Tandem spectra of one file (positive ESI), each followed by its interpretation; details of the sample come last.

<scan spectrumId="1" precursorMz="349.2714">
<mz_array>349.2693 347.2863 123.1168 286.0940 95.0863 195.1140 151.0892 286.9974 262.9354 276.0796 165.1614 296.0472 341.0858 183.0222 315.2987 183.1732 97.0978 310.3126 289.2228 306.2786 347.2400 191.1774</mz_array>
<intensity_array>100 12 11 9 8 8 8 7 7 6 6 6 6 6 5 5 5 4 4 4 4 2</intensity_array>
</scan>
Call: By mass alone: 123.1168 C9H15+, 95.0863 C7H11+. No formula scored well. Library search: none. It comes off at 467 s.

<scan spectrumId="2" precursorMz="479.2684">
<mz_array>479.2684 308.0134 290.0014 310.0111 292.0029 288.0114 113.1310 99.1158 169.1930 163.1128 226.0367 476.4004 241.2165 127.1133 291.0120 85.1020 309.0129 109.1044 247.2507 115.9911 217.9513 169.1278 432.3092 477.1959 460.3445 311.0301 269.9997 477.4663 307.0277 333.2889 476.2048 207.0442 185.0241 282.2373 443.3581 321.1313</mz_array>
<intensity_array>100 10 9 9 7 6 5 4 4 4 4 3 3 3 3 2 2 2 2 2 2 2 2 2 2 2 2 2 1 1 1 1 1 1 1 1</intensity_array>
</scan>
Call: By mass alone: 99.1158 C7H15+, 85.1020 C6H13+. No formula scored well. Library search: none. It comes off at 469 s.

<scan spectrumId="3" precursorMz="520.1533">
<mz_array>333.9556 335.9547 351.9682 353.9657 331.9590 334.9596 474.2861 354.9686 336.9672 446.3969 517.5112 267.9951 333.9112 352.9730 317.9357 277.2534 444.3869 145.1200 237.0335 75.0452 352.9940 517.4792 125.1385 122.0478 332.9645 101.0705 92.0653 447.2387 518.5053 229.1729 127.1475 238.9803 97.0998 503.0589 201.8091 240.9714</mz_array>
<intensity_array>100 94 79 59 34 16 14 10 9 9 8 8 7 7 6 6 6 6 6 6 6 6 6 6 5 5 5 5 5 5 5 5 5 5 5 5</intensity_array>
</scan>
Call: By mass alone: 127.1475 C9H19+, 101.0705 C4H9N2O+. Formula candidates: C25H25F3N3O4S+, score 0.38. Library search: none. It comes off at 473 s.

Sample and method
Source: Homo sapiens
MS platform: maXis
Preparation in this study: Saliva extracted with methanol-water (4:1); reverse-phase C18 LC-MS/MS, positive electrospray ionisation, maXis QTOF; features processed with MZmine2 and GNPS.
Clinical group: healthy, caries free
Dentition stage: Mixed
Material: saliva
Extract: methanol-water (4:1)
Method: C18 reverse phase, ESI positive, maXis
Dataset: Children Saliva
Accession: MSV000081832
